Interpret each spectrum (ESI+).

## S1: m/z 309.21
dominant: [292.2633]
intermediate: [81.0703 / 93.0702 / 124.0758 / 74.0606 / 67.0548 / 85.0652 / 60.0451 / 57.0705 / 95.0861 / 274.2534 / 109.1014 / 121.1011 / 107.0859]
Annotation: Low-mass fragments fit 109.1014 C8H13+, 107.0859 C8H11+, 95.0861 C7H11+, 93.0702 C7H9+, 85.0652 C5H9O+, 81.0703 C6H9+, 74.0606 C3H8NO+, 67.0548 C5H7+, 60.0451 C2H6NO+, 57.0705 C4H9+. tR 290 s.

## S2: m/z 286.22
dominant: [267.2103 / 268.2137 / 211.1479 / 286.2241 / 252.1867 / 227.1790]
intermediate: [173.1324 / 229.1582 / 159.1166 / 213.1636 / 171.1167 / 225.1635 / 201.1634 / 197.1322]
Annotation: No annotation. tR 262 s.

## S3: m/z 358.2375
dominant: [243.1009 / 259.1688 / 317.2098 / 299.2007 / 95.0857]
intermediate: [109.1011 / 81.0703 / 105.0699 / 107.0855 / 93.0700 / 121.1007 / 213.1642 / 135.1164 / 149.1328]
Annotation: Low-mass fragments fit 149.1328 C11H17+, 109.1011 C8H13+, 107.0855 C8H11+, 105.0699 C8H9+, 95.0857 C7H11+, 93.0700 C7H9+, 81.0703 C6H9+. tR 273 s.

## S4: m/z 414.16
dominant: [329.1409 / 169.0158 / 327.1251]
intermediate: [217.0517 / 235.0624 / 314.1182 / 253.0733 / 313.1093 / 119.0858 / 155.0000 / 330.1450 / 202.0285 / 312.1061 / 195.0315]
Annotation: Low-mass fragments fit 119.0858 C9H11+. tR 301 s.

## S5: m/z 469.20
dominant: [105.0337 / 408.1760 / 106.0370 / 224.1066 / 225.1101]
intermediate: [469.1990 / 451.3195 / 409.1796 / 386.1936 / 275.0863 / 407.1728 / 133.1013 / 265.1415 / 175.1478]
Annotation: No annotation. tR 281 s.

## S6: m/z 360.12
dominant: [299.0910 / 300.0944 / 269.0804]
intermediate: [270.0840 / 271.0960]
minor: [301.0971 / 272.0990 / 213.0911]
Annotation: No confident match or formula. tR 263 s.

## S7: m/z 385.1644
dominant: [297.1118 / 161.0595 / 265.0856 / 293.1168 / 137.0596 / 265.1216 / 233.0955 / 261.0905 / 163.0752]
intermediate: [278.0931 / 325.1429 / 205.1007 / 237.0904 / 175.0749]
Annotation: Unassigned. tR 265 s.

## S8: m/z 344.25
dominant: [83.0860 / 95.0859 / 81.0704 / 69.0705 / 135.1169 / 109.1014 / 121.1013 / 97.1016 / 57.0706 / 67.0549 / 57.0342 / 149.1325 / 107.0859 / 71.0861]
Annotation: Low-mass fragments fit 109.1014 C8H13+, 107.0859 C8H11+, 97.1016 C7H13+, 95.0859 C7H11+, 83.0860 C6H11+, 81.0704 C6H9+, 71.0861 C5H11+, 69.0705 C5H9+, 67.0549 C5H7+, 57.0706 C4H9+, 57.0342 C3H5O+. tR 291 s.

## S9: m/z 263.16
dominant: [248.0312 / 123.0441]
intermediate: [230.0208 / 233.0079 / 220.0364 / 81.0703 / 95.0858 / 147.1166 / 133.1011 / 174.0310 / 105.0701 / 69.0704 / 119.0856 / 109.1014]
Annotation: Low-mass fragments fit 109.1014 C8H13+, 95.0858 C7H11+, 81.0703 C6H9+, 69.0704 C5H9+. tR 288 s.

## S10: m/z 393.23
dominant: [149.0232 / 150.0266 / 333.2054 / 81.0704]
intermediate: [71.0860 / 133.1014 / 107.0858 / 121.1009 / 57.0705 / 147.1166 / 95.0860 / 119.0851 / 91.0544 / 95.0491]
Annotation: Low-mass fragments fit 119.0851 C9H11+, 107.0858 C8H11+, 95.0860 C7H11+, 91.0544 C7H7+, 81.0704 C6H9+, 71.0860 C5H11+, 57.0705 C4H9+. tR 273 s.

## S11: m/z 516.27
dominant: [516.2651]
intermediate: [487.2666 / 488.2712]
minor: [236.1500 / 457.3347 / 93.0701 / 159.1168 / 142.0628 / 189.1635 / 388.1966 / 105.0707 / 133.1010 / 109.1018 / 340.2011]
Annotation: Low-mass fragments fit 109.1018 C8H13+, 105.0707 C8H9+, 93.0701 C7H9+. tR 299 s.

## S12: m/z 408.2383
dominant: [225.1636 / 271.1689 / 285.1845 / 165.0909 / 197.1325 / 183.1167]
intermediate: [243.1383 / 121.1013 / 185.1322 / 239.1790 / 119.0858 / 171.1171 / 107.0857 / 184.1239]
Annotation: Low-mass fragments fit 171.1171 C13H15+, 119.0858 C9H11+, 107.0857 C8H11+. tR 278 s.

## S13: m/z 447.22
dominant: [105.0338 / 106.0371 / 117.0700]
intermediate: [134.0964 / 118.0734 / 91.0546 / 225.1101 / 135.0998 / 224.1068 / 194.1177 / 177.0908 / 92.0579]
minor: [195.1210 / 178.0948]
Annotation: Low-mass fragments fit 134.0964 C9H12N+, 117.0700 C9H9+, 91.0546 C7H7+. Possible markers: 91.0546 (benzyl or tropylium). tR 281 s.

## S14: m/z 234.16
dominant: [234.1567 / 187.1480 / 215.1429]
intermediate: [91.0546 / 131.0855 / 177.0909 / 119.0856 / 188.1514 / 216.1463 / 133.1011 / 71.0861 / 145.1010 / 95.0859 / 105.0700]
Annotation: Low-mass fragments fit 131.0855 C10H11+, 119.0856 C9H11+, 105.0700 C8H9+, 95.0859 C7H11+, 91.0546 C7H7+, 71.0861 C5H11+. Possible markers: 91.0546 (benzyl or tropylium). tR 266 s.

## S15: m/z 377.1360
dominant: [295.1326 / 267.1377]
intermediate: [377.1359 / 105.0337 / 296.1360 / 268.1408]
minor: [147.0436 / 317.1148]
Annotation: Not annotated. tR 287 s.

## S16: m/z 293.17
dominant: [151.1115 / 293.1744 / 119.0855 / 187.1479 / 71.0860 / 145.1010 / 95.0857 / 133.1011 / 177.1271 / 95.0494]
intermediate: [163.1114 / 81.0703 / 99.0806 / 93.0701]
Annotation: Low-mass fragments fit 119.0855 C9H11+, 99.0806 C6H11O+, 95.0857 C7H11+, 95.0494 C6H7O+, 93.0701 C7H9+, 81.0703 C6H9+, 71.0860 C5H11+. tR 272 s.

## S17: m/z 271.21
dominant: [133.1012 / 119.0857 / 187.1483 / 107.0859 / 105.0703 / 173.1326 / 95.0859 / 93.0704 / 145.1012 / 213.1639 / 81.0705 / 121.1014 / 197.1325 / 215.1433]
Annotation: Low-mass fragments fit 95.0859 C7H11+, 81.0705 C6H9+. tR 301 s.

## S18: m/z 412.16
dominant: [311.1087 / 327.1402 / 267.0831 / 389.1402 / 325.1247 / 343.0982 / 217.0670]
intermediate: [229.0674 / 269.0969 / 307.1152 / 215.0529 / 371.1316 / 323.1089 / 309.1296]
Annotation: Unknown. tR 302 s.

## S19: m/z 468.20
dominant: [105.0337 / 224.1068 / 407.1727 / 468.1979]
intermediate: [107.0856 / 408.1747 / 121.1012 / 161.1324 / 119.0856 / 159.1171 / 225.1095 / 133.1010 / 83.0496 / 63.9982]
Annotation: Low-mass fragments fit 161.1324 C12H17+, 119.0856 C9H11+, 107.0856 C8H11+, 83.0496 C5H7O+. tR 284 s.

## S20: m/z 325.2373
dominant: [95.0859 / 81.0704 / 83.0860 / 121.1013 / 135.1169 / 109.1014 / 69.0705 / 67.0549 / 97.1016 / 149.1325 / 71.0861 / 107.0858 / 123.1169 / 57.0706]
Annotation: Low-mass fragments fit 149.1325 C11H17+, 109.1014 C8H13+, 107.0858 C8H11+, 97.1016 C7H13+, 95.0859 C7H11+, 83.0860 C6H11+, 81.0704 C6H9+, 71.0861 C5H11+, 69.0705 C5H9+, 67.0549 C5H7+, 57.0706 C4H9+. tR 291 s.

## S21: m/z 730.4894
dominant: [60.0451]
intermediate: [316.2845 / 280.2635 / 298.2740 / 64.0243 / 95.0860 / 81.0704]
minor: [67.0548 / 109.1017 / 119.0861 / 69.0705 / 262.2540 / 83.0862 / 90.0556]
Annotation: Low-mass fragments fit 95.0860 C7H11+, 81.0704 C6H9+, 60.0451 C2H6NO+. tR 292 s.

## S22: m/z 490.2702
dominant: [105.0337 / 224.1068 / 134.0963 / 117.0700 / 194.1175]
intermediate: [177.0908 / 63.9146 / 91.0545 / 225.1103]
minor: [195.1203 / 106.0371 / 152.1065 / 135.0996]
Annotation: Low-mass fragments fit 134.0963 C9H12N+, 117.0700 C9H9+, 91.0545 C7H7+. tR 280 s.

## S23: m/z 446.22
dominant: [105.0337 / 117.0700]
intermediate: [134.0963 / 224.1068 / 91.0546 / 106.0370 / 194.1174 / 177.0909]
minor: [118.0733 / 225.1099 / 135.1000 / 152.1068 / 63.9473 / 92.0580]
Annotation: Low-mass fragments fit 134.0963 C9H12N+, 117.0700 C9H9+, 91.0546 C7H7+. tR 280 s.

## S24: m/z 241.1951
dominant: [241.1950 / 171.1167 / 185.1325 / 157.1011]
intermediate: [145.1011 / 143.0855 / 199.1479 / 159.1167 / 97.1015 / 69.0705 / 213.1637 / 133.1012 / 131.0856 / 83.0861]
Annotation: Low-mass fragments fit 171.1167 C13H15+, 157.1011 C12H13+, 143.0855 C11H11+, 131.0856 C10H11+, 97.1015 C7H13+, 83.0861 C6H11+, 69.0705 C5H9+. tR 297 s.

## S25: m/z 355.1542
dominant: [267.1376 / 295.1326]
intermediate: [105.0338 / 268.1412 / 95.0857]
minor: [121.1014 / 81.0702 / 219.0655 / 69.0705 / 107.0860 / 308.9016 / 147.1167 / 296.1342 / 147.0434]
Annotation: Low-mass fragments fit 95.0857 C7H11+. tR 287 s.

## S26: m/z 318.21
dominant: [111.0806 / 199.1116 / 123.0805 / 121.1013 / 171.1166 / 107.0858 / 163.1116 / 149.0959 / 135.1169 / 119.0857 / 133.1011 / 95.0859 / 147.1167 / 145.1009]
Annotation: Low-mass fragments fit 111.0806 C7H11O+, 107.0858 C8H11+, 95.0859 C7H11+. tR 255 s.

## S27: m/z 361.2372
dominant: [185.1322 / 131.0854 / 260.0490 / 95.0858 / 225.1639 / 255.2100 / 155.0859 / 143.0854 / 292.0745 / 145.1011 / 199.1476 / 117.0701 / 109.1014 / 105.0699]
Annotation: Low-mass fragments fit 155.0859 C12H11+, 143.0854 C11H11+, 131.0854 C10H11+, 117.0701 C9H9+, 109.1014 C8H13+, 105.0699 C8H9+, 95.0858 C7H11+. tR 258 s.

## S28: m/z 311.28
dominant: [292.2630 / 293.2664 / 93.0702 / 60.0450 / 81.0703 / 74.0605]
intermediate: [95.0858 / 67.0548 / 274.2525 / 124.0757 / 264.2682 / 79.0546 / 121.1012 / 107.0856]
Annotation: Low-mass fragments fit 107.0856 C8H11+, 95.0858 C7H11+, 93.0702 C7H9+, 81.0703 C6H9+, 79.0546 C6H7+, 74.0605 C3H8NO+, 67.0548 C5H7+, 60.0450 C2H6NO+. tR 284 s.

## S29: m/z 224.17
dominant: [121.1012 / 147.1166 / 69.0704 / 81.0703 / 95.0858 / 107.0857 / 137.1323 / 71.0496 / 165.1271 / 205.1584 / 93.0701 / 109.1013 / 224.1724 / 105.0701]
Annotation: No confident match or formula. tR 271 s.

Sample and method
Organism or sample type: Euphorbiaceae
Instrument: Q-Exactive Plus
Preparation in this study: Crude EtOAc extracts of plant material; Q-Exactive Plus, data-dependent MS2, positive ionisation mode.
Extract: ethyl acetate
Material: plant crude extract
Setting: New Caledonia
Method: Q-Exactive Plus, ddMS2, positive mode
Title: New Caledonian Euphorbiaceae part1
Tags: euphorbiaceae, new-caledonia
